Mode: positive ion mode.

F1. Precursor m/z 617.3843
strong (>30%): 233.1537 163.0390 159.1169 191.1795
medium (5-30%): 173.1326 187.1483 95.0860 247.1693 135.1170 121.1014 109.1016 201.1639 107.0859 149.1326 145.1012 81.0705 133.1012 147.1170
Small ions: 109.1016 C8H13+, 107.0859 C8H11+, 95.0860 C7H11+, 81.0705 C6H9+. tR 5.0 min.

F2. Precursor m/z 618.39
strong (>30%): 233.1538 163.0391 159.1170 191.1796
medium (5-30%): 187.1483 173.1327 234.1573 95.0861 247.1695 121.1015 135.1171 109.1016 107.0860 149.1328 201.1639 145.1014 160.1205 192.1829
Small ions: 109.1016 C8H13+, 107.0860 C8H11+, 95.0861 C7H11+. tR 5.0 min.

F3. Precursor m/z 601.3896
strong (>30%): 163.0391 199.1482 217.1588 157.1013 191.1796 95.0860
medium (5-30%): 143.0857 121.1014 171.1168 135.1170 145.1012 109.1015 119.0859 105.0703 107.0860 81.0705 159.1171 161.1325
Small ions: 171.1168 C13H15+, 157.1013 C12H13+, 143.0857 C11H11+, 119.0859 C9H11+, 109.1015 C8H13+, 107.0860 C8H11+, 105.0703 C8H9+, 95.0860 C7H11+, 81.0705 C6H9+. tR 5.1 min.

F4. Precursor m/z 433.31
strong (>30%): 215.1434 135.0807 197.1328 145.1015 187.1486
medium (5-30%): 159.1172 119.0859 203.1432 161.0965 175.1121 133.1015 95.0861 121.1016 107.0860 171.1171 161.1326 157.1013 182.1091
Small ions: 171.1171 C13H15+, 157.1013 C12H13+, 135.0807 C9H11O+, 119.0859 C9H11+, 107.0860 C8H11+, 95.0861 C7H11+. tR 5.1 min.

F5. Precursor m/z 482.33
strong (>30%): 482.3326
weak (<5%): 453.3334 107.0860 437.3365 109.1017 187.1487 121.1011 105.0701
Small ions: 109.1017 C8H13+, 107.0860 C8H11+, 105.0701 C8H9+. tR 5.4 min.

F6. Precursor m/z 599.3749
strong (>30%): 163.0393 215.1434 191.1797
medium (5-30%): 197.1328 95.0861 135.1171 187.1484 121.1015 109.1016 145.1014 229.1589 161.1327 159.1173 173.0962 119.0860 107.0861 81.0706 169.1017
Small ions: 169.1017 C13H13+, 119.0860 C9H11+, 109.1016 C8H13+, 107.0861 C8H11+, 95.0861 C7H11+, 81.0706 C6H9+. tR 5.5 min.

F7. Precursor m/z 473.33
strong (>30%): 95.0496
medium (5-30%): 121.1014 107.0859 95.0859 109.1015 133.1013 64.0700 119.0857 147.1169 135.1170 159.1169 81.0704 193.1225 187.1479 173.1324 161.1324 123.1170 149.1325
Small ions: 119.0857 C9H11+, 109.1015 C8H13+, 107.0859 C8H11+, 95.0859 C7H11+, 95.0496 C6H7O+, 81.0704 C6H9+. tR 5.5 min.

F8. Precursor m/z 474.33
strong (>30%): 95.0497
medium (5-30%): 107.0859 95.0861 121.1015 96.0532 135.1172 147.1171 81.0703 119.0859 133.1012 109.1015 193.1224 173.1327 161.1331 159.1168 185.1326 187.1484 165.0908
Small ions: 119.0859 C9H11+, 109.1015 C8H13+, 107.0859 C8H11+, 95.0861 C7H11+, 95.0497 C6H7O+, 81.0703 C6H9+. tR 5.5 min.

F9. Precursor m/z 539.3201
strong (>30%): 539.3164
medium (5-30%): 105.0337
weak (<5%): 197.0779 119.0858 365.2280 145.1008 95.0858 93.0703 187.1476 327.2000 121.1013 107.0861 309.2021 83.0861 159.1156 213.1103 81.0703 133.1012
Small ions: 119.0858 C9H11+, 107.0861 C8H11+, 95.0858 C7H11+, 93.0703 C7H9+, 83.0861 C6H11+, 81.0703 C6H9+. tR 5.6 min.

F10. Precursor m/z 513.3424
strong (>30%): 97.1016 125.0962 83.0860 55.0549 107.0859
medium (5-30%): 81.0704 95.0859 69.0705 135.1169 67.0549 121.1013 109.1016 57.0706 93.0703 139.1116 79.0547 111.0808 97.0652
Small ions: 125.0962 C8H13O+, 111.0808 C7H11O+, 109.1016 C8H13+, 107.0859 C8H11+, 97.1016 C7H13+, 97.0652 C6H9O+, 95.0859 C7H11+, 93.0703 C7H9+, 83.0860 C6H11+, 81.0704 C6H9+, 79.0547 C6H7+, 69.0705 C5H9+, 67.0549 C5H7+, 57.0706 C4H9+, 55.0549 C4H7+. tR 5.8 min.

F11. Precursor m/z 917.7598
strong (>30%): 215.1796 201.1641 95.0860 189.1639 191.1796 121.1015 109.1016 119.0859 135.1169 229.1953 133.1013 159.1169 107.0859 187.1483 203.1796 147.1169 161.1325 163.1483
Small ions: 163.1483 C12H19+, 119.0859 C9H11+, 109.1016 C8H13+, 107.0859 C8H11+, 95.0860 C7H11+. tR 5.8 min.

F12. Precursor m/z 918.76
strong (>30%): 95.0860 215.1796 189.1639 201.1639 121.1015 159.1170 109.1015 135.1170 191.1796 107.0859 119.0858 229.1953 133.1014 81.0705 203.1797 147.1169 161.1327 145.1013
Tentative composition C60H101O6+. What was isolated is the M+1 isotope of that ion. tR 5.8 min.

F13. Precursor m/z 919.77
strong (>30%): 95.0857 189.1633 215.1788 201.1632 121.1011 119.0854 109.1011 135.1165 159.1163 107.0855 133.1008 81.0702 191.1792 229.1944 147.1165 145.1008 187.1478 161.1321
Tentative composition C60H101O6+. What was isolated is the M+2 isotope of that ion. tR 5.9 min.

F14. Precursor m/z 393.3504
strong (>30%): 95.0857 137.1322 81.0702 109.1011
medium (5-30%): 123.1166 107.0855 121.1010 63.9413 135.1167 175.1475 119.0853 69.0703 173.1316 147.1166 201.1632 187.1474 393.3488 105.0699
Small ions: 137.1322 C10H17+, 119.0853 C9H11+, 109.1011 C8H13+, 107.0855 C8H11+, 105.0699 C8H9+, 95.0857 C7H11+, 81.0702 C6H9+, 69.0703 C5H9+. tR 5.9 min.

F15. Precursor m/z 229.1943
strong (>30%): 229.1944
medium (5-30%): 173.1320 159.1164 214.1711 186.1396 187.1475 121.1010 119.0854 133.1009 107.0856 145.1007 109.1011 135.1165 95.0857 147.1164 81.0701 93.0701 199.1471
Small ions: 119.0854 C9H11+, 109.1011 C8H13+, 107.0856 C8H11+, 95.0857 C7H11+, 93.0701 C7H9+, 81.0701 C6H9+. tR 5.9 min.

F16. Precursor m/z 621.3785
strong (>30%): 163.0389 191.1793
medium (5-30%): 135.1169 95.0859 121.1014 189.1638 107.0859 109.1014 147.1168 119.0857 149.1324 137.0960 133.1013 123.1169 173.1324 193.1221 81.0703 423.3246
Small ions: 119.0857 C9H11+, 109.1014 C8H13+, 107.0859 C8H11+, 95.0859 C7H11+, 81.0703 C6H9+. tR 5.9 min.

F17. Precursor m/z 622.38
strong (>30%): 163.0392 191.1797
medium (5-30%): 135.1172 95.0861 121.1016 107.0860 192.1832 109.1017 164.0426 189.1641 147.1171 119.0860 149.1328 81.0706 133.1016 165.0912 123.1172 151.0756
Tentative composition C38H53O7+. What was isolated is the M+1 isotope of that ion. tR 5.9 min.

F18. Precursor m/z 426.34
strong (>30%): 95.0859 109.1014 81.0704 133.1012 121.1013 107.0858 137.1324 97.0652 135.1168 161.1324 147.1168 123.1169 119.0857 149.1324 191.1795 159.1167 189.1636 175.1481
Small ions: 137.1324 C10H17+, 119.0857 C9H11+, 109.1014 C8H13+, 107.0858 C8H11+, 97.0652 C6H9O+, 95.0859 C7H11+, 81.0704 C6H9+. tR 6.0 min.

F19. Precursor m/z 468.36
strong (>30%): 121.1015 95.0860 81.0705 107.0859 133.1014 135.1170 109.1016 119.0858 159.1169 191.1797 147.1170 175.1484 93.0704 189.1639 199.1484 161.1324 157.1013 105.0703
Small ions: 157.1013 C12H13+, 119.0858 C9H11+, 109.1016 C8H13+, 107.0859 C8H11+, 105.0703 C8H9+, 95.0860 C7H11+, 93.0704 C7H9+, 81.0705 C6H9+. tR 6.0 min.

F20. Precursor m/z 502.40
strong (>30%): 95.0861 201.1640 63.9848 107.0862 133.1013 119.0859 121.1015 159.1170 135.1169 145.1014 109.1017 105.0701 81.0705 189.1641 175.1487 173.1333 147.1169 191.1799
Small ions: 119.0859 C9H11+, 109.1017 C8H13+, 107.0862 C8H11+, 105.0701 C8H9+, 95.0861 C7H11+, 81.0705 C6H9+. tR 6.1 min.

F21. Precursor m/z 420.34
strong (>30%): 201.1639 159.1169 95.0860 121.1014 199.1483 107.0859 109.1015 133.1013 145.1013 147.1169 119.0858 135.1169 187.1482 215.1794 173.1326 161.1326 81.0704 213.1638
Small ions: 119.0858 C9H11+, 109.1015 C8H13+, 107.0859 C8H11+, 95.0860 C7H11+, 81.0704 C6H9+. tR 6.3 min.

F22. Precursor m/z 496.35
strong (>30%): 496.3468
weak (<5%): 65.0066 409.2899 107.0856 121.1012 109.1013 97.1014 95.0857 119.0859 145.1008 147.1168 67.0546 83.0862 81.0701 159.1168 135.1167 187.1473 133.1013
Small ions: 119.0859 C9H11+, 109.1013 C8H13+, 107.0856 C8H11+, 97.1014 C7H13+, 95.0857 C7H11+, 83.0862 C6H11+, 81.0701 C6H9+, 67.0546 C5H7+. tR 6.4 min.

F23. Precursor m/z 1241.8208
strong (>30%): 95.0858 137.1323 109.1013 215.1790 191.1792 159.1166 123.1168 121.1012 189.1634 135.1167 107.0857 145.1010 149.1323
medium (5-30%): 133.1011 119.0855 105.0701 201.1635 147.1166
Small ions: 137.1323 C10H17+, 119.0855 C9H11+, 109.1013 C8H13+, 107.0857 C8H11+, 105.0701 C8H9+, 95.0858 C7H11+. tR 6.4 min.

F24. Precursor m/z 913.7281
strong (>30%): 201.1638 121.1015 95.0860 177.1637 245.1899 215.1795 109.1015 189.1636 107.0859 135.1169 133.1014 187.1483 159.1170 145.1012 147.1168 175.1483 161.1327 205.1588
Small ions: 109.1015 C8H13+, 107.0859 C8H11+, 95.0860 C7H11+. tR 6.5 min.

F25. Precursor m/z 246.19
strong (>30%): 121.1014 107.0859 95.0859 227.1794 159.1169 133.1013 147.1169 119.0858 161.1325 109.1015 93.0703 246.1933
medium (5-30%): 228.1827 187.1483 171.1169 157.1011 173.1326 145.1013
No annotation. tR 6.5 min.

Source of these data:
Organism or sample type: Euphorbiaceae
Instrument: Q-Exactive Plus
Preparation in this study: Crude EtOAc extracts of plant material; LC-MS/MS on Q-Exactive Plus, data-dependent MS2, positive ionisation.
Material: plant crude extract
Setting: New Caledonia
Method: Q-Exactive Plus, ddMS2, positive mode
Extract: ethyl acetate
Study: New Caledonian Euphorbiaceae part2
